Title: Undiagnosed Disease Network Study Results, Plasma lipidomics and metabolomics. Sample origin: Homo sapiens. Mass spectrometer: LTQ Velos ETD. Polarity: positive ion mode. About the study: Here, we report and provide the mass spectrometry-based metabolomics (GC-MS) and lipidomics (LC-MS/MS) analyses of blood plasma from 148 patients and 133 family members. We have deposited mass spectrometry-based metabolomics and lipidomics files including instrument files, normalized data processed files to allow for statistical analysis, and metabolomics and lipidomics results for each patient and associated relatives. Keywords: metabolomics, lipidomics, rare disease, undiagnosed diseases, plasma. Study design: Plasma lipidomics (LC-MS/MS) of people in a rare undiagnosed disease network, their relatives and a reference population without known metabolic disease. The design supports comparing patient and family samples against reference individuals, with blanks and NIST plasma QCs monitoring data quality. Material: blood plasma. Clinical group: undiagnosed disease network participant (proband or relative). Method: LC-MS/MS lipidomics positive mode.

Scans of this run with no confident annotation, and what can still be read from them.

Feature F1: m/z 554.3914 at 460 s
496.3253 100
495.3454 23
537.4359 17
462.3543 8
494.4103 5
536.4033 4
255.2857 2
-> Best ion formula, uncertain: C26H57N3O7P+. A better scan would help confirm this. (p = 0.71).
Fragment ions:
  495.3454 C25H52O7P+ loss of CH5N3

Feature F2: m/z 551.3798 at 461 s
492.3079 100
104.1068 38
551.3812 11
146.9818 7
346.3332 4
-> Mass differences fit C3H9N to 492.3079. Small ions: 104.1068 C5H14NO+.

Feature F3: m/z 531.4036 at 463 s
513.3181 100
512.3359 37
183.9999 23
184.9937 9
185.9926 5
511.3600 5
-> Best ion formula, uncertain: C33H55O5+. A better scan would help confirm this. Much of the strong signal is not assigned to this ion.

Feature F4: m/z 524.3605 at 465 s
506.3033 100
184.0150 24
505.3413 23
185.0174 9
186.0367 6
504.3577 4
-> Composition C26H53NO7P+; not identified further. The selected precursor is its M+2 isotope peak.

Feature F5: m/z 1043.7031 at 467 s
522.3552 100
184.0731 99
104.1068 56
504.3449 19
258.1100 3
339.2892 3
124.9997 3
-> Composition C52H105N2O14P2+; not identified further. Class: Glycerophospholipids. (p = 0.99).
Fragment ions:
  184.0731 C5H15NO4P+
  104.1068 C5H14NO+

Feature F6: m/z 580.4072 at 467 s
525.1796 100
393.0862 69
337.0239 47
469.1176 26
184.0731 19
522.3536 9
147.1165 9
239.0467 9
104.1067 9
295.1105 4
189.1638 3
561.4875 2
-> Best ion formula, uncertain: C28H59N3O7P+. A better scan would help confirm this. Much of the strong signal is not assigned to this ion.

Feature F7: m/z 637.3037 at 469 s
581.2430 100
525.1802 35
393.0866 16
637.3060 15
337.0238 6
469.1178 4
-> Best ion formula, uncertain: C33H51O8P2+. Another ion of the same compound would help confirm this. (p = 0.67).
Fragment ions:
  637.3060 precursor
  581.2430 C29H43O8P2+ loss of C4H8
  525.1802 C25H35O8P2+
  393.0866 C15H23O8P2+
  337.0238 C11H15O8P2+

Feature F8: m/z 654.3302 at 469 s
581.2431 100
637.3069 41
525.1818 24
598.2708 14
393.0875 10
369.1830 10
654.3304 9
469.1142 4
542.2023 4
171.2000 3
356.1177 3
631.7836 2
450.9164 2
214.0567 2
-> Best ion formula, uncertain: C33H54NO8P2+. (p = 0.58).
Fragment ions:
  654.3304 precursor
  637.3069 C33H51O8P2+ loss of NH3
  598.2708 C29H46NO8P2+ loss of C4H8
  581.2431 C29H43O8P2+ loss of C4H11N
  525.1818 C25H35O8P2+
  393.0875 C15H23O8P2+
  369.1830 C19H30O5P+
Ranked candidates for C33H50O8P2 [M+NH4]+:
  CC(C)(C)c1ccc(OP2(=O)OCC3(CO2)COP(=O)(Oc2ccc(C(C)(C)C)cc2C(C)(C)C)OC3)c(C(C)(C)C)c1, p=0.33
  something else, p=0.67

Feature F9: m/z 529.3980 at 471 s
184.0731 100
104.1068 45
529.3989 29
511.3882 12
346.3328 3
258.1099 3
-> Mass differences fit H2O to 511.3882. Ranked ion formulas (unconfirmed): C32H53N2O4+ 0.83; C25H58N2O7P+ 0.15. The first would be C32H52N2O4 as [M+H]+. Under C32H53N2O4+: assigned ions: 511.3882 C32H51N2O3+, 104.1068 C5H14NO+.

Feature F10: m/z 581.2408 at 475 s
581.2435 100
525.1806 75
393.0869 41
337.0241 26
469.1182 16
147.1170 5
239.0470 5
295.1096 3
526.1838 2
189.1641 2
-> Mass differences fit C4H8 to 525.1806. Small ions: 147.1170 C11H15+.

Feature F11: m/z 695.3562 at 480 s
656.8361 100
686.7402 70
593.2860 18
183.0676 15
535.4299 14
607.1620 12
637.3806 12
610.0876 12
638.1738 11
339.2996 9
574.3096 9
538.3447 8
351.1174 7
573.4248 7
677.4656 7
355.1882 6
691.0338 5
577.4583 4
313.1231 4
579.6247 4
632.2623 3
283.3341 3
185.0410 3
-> Best ion formula, uncertain: C35H57N2O8P2+. Another ion of the same compound would help confirm this. Much of the strong signal is not assigned to this ion.

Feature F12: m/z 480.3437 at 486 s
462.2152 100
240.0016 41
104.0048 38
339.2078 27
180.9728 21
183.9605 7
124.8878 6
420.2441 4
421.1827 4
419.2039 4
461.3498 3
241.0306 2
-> Best ion formula, uncertain: C24H51NO6P+. A better scan would help confirm this. Much of the strong signal is not assigned to this ion.

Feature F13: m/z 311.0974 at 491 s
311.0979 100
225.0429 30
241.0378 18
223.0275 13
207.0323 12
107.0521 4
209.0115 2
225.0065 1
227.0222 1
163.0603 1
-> Likely siloxane background ion. (p = 0.95)

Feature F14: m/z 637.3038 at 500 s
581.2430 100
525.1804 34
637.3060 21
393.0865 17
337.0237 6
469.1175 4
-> Mass differences fit C4H8 to 581.2430. Ranked ion formulas (unconfirmed): C27H50NaO15+ 0.32.

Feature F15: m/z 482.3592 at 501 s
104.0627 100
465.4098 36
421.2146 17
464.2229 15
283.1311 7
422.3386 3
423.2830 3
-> Probably LPC O-16:0, C24H52NO6P, as [M+H]+. A better scan would help confirm this. (p = 0.78).
Fragment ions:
  283.1311 C11H24O6P+

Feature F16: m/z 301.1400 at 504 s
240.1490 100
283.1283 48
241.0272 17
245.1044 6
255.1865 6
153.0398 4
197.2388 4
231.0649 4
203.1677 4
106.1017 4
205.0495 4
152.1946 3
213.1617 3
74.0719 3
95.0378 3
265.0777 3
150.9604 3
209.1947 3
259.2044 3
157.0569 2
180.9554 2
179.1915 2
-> Best ion formula, uncertain: C16H22NaO4+. (p = 0.54).
Fragment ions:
  240.1490 C15H21NaO+•
